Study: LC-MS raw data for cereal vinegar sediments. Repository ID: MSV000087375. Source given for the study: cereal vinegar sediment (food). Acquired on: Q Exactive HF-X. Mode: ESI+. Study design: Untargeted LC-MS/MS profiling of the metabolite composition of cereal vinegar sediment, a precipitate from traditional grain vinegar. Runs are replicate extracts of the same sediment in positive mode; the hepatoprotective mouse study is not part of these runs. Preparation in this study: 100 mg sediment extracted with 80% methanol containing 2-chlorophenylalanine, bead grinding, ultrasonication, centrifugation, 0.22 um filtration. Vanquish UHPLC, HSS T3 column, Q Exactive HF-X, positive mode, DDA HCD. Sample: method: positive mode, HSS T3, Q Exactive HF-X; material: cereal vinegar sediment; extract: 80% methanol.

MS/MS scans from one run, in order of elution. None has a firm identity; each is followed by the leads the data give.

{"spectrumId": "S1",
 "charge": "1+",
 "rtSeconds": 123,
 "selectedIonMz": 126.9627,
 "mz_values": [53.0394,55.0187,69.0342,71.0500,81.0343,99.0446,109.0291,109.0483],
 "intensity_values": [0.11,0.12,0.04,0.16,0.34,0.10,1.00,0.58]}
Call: Not annotated.

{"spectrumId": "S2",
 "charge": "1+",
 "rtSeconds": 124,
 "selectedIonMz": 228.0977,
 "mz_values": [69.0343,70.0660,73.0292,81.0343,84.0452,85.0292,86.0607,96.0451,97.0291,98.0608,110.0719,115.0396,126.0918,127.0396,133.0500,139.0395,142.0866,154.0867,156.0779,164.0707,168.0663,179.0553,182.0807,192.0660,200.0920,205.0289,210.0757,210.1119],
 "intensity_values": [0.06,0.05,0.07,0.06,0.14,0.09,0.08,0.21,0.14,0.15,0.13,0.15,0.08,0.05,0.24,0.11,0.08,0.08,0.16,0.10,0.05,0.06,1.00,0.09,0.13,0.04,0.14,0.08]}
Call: Tentative composition C9H14N3O4+.
Peak formulas, by exact mass: 69.0343 C4H5O+ (loss of C5H9N3O3) | 70.0660 C4H8N+ (loss of C5H6N2O4) | 73.0292 C3H5O2+ (loss of C6H9N3O2) | 81.0343 C5H5O+ (loss of C4H9N3O3) | 84.0452 C4H6NO+ (loss of C5H8N2O3) | 85.0292 C4H5O2+ (loss of C5H9N3O2) | 86.0607 C4H8NO+ (loss of C5H6N2O3) | 96.0451 C5H6NO+ (loss of C4H8N2O3) | 97.0291 C5H5O2+ (loss of C4H9N3O2) | 98.0608 C5H8NO+ (loss of C4H6N2O3) | 110.0719 C5H8N3+ (loss of C4H6O4) | 115.0396 C5H7O3+ (loss of C4H7N3O) | 126.0918 C7H12NO+ (loss of C2H2N2O3) | 127.0396 C6H7O3+ (loss of C3H7N3O) | 133.0500 C5H9O4+ (loss of C4H5N3) | 139.0395 C7H7O3+ (loss of C2H7N3O) | 142.0866 C7H12NO2+ (loss of C2H2N2O2) | 154.0867 C8H12NO2+ (loss of CH2N2O2) | 156.0779 C6H10N3O2+ (loss of C3H4O2) | 168.0663 C8H10NO3+ (loss of CH4N2O)

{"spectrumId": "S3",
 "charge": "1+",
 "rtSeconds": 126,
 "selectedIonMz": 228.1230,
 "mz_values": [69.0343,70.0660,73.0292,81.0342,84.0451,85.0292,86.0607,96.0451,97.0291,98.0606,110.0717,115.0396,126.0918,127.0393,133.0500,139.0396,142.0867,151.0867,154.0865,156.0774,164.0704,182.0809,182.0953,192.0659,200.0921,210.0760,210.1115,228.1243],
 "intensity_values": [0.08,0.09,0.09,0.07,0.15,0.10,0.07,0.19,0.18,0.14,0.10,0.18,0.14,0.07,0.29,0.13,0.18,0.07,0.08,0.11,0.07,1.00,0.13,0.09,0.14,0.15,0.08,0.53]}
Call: Ion formula C11H18NO4+; adduct and structure open.
Peak formulas, by exact mass: 69.0343 C4H5O+ (loss of C7H13NO3) | 70.0660 C4H8N+ (loss of C7H10O4) | 73.0292 C3H5O2+ (loss of C8H13NO2) | 81.0342 C5H5O+ (loss of C6H13NO3) | 84.0451 C4H6NO+ (loss of C7H12O3) | 85.0292 C4H5O2+ (loss of C7H13NO2) | 86.0607 C4H8NO+ (loss of C7H10O3) | 96.0451 C5H6NO+ (loss of C6H12O3) | 97.0291 C5H5O2+ (loss of C6H13NO2) | 98.0606 C5H8NO+ (loss of C6H10O3) | 115.0396 C5H7O3+ (loss of C6H11NO) | 126.0918 C7H12NO+ (loss of C4H6O3) | 127.0393 C6H7O3+ (loss of C5H11NO) | 133.0500 C5H9O4+ (loss of C6H9N) | 139.0396 C7H7O3+ (loss of C4H11NO) | 142.0867 C7H12NO2+ (loss of C4H6O2) | 154.0865 C8H12NO2+ (loss of C3H6O2) | 164.0704 C9H10NO2+ (loss of C2H8O2) | 182.0953 C10H14O3+• | 200.0921 C9H14NO4+ (loss of C2H4) | 228.1243 C11H18NO4+ precursor

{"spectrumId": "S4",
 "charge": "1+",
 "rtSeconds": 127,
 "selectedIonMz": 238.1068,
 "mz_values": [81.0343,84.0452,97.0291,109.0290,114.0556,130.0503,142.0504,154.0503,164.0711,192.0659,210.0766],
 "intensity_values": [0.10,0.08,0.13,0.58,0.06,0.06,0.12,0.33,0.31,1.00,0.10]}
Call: C12H16NO4+; most likely C12H15NO4 as [M+H]+. No structure assigned.
Peak formulas, by exact mass: 81.0343 C5H5O+ (loss of C7H11NO3) | 84.0452 C4H6NO+ (loss of C8H10O3) | 97.0291 C5H5O2+ (loss of C7H11NO2) | 109.0290 C6H5O2+ (loss of C6H11NO2) | 114.0556 C5H8NO2+ (loss of C7H8O2) | 130.0503 C5H8NO3+ (loss of C7H8O) | 142.0504 C6H8NO3+ (loss of C6H8O) | 154.0503 C7H8NO3+ (loss of C5H8O) | 164.0711 C9H10NO2+ (loss of C3H6O2) | 192.0659 C10H10NO3+ (loss of C2H6O) | 210.0766 C10H12NO4+ (loss of C2H4)

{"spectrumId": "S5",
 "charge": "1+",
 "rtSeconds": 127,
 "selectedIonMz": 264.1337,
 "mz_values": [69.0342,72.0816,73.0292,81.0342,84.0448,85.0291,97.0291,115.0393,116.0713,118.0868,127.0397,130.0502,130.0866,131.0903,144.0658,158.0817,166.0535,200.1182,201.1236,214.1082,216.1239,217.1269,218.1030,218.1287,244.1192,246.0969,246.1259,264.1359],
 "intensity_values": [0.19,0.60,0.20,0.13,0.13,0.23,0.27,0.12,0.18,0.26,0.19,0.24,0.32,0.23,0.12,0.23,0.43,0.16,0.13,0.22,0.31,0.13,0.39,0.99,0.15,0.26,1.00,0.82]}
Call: Mass differences fit CH2O2 to 218.1287, CH2O2 + H2O to 200.1182. Low-mass fragments fit 158.0817 C7H12NO3+, 144.0658 C6H10NO3+, 130.0866 C6H12NO2+, 130.0502 C5H8NO3+, 127.0397 C6H7O3+, 118.0868 C5H12NO2+, 116.0713 C5H10NO2+, 115.0393 C5H7O3+, 97.0291 C5H5O2+, 85.0291 C4H5O2+, 84.0448 C4H6NO+, 81.0342 C5H5O+, 73.0292 C3H5O2+, 72.0816 C4H10N+, 69.0342 C4H5O+.

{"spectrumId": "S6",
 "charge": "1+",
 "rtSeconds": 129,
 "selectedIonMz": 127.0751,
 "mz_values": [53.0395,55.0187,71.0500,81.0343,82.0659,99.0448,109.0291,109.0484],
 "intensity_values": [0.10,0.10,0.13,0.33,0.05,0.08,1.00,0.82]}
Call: Mass differences fit C2H6O to 81.0343. Low-mass fragments fit 99.0448 C5H7O2+, 82.0659 C5H8N+, 81.0343 C5H5O+, 71.0500 C4H7O+.

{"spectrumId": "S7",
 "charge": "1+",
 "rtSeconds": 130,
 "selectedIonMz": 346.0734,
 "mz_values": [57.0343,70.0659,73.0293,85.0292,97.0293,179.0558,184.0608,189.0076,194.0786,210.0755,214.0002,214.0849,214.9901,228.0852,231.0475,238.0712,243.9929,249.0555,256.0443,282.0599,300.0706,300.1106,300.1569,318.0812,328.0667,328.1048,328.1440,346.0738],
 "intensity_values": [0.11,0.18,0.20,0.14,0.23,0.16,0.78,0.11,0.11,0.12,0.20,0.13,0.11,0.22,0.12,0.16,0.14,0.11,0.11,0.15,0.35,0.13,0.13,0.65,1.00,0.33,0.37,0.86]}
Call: Mass differences fit CO to 318.0812, CH2O2 to 300.0706, CH2O2 + H2O to 282.0599. Low-mass fragments fit 97.0293 C5H5O2+, 85.0292 C4H5O2+, 73.0293 C3H5O2+, 70.0659 C4H8N+, 57.0343 C3H5O+. Tentative formulas, best first: C11H17NNaO10+ (score 0.50, explains 66%).

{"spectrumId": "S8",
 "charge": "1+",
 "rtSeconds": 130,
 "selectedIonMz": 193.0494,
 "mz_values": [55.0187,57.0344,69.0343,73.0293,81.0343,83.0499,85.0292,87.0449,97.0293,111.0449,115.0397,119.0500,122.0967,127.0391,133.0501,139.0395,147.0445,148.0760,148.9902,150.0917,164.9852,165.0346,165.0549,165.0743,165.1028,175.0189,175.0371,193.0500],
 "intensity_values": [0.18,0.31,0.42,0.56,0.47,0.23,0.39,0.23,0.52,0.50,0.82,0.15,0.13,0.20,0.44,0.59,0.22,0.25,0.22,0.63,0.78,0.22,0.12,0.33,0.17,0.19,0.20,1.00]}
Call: Ion formula C10H9O4+; adduct and structure open.

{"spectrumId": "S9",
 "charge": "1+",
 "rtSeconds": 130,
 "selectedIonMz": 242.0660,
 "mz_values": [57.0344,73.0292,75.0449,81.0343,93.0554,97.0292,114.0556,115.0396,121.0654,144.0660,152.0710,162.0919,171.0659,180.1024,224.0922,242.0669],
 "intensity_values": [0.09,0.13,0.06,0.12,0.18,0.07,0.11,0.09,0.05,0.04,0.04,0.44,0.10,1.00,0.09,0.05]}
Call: Low-mass fragments fit 115.0396 C5H7O3+, 114.0556 C5H8NO2+, 97.0292 C5H5O2+, 93.0554 C3H9O3+, 81.0343 C5H5O+, 75.0449 C3H7O2+, 73.0292 C3H5O2+, 57.0344 C3H5O+.

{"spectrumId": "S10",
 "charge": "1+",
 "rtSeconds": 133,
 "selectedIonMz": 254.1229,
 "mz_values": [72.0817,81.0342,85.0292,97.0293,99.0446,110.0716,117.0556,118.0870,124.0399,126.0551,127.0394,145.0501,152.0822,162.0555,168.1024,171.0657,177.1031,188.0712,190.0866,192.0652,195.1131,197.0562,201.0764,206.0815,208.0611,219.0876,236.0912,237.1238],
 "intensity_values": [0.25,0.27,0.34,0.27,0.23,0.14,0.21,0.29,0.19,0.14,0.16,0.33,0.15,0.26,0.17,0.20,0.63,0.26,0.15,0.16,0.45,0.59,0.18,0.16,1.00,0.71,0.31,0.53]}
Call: Tentative composition C9H20NO7+. This ion alone may not settle the call.

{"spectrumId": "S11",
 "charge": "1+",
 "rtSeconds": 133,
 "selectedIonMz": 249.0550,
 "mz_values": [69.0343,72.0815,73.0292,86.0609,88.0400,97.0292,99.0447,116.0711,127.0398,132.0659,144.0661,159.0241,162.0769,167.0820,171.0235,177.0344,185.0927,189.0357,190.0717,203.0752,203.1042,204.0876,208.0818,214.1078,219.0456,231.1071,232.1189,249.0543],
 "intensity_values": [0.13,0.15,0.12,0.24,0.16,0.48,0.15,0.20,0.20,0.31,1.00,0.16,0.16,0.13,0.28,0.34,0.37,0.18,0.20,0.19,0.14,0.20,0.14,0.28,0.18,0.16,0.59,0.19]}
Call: Mass differences fit CH2O to 219.0456, C2H4O2 to 189.0357. Low-mass fragments fit 167.0820 C8H11N2O2+, 162.0769 C6H12NO4+, 144.0661 C6H10NO3+, 132.0659 C5H10NO3+, 127.0398 C6H7O3+, 116.0711 C5H10NO2+, 99.0447 C5H7O2+, 97.0292 C5H5O2+, 88.0400 C3H6NO2+, 86.0609 C4H8NO+, 73.0292 C3H5O2+, 72.0815 C4H10N+, 69.0343 C4H5O+.

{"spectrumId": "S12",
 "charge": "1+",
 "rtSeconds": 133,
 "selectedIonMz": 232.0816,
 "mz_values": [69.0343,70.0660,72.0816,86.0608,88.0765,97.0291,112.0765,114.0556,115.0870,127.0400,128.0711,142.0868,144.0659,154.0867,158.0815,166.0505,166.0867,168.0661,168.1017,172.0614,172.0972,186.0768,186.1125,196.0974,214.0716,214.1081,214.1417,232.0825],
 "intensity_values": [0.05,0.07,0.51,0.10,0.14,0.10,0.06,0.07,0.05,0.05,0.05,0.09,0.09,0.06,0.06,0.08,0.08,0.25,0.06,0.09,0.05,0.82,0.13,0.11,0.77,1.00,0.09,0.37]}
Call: Ion formula C9H14NO6+; adduct and structure open. Class: Carboxylic acids and derivatives.
Peak formulas, by exact mass: 69.0343 C4H5O+ (loss of C5H9NO5) | 70.0660 C4H8N+ (loss of C5H6O6) | 72.0816 C4H10N+ (loss of C5H4O6) | 86.0608 C4H8NO+ (loss of C5H6O5) | 88.0765 C4H10NO+ (loss of C5H4O5) | 97.0291 C5H5O2+ (loss of C4H9NO4) | 112.0765 C6H10NO+ (loss of C3H4O5) | 114.0556 C5H8NO2+ (loss of C4H6O4) | 127.0400 C6H7O3+ (loss of C3H7NO3) | 128.0711 C6H10NO2+ (loss of C3H4O4) | 142.0868 C7H12NO2+ (loss of C2H2O4) | 144.0659 C6H10NO3+ (loss of C3H4O3) | 154.0867 C8H12NO2+ (loss of CH2O4) | 158.0815 C7H12NO3+ (loss of C2H2O3) | 166.0505 C8H8NO3+ (loss of CH6O3) | 168.0661 C8H10NO3+ (loss of CH2O2 + H2O) | 172.0614 C7H10NO4+ (loss of C2H4O2) | 186.0768 C8H12NO4+ (loss of CH2O2) | 214.0716 C9H12NO5+ (loss of H2O) | 232.0825 C9H14NO6+ precursor

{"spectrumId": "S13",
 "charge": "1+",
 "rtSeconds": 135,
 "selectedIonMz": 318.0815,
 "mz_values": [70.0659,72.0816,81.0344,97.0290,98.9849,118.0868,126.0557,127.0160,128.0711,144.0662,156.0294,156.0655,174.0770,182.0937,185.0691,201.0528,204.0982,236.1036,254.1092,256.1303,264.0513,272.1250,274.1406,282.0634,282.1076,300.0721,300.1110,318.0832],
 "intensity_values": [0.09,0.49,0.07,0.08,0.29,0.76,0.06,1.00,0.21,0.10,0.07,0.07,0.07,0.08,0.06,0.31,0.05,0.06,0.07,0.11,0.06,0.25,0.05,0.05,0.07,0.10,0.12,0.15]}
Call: Low-mass fragments fit 174.0770 C7H12NO4+, 144.0662 C6H10NO3+, 128.0711 C6H10NO2+, 126.0557 C6H8NO2+, 118.0868 C5H12NO2+, 97.0290 C5H5O2+, 81.0344 C5H5O+, 72.0816 C4H10N+, 70.0659 C4H8N+.

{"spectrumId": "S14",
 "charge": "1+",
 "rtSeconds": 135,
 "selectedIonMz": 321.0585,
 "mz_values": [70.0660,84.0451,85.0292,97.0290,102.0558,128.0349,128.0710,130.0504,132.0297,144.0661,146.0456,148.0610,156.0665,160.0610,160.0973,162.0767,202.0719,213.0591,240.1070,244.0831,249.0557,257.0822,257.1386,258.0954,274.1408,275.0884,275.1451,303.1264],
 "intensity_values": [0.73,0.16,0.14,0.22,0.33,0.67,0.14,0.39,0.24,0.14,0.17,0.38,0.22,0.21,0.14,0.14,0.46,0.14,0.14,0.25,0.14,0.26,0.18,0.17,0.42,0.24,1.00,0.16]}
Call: Low-mass fragments fit 160.0973 C7H14NO3+, 156.0665 C7H10NO3+, 146.0456 C5H8NO4+, 144.0661 C6H10NO3+, 130.0504 C5H8NO3+, 128.0710 C6H10NO2+, 128.0349 C5H6NO3+, 102.0558 C4H8NO2+, 97.0290 C5H5O2+, 85.0292 C4H5O2+, 84.0451 C4H6NO+, 70.0660 C4H8N+.

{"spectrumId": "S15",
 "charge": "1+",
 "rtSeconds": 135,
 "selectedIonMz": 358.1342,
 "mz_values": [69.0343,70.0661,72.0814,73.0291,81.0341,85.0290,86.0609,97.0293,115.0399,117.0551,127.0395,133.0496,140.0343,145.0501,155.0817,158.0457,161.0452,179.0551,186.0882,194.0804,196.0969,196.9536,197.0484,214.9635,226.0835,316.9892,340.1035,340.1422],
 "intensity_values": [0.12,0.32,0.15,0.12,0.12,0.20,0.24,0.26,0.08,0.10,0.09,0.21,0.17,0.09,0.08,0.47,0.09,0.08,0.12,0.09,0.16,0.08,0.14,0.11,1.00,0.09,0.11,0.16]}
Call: Low-mass fragments fit 161.0452 C6H9O5+, 158.0457 C6H8NO4+, 140.0343 C6H6NO3+, 127.0395 C6H7O3+, 117.0551 C5H9O3+, 115.0399 C5H7O3+, 97.0293 C5H5O2+, 86.0609 C4H8NO+, 85.0290 C4H5O2+, 81.0341 C5H5O+, 73.0291 C3H5O2+, 72.0814 C4H10N+, 69.0343 C4H5O+.
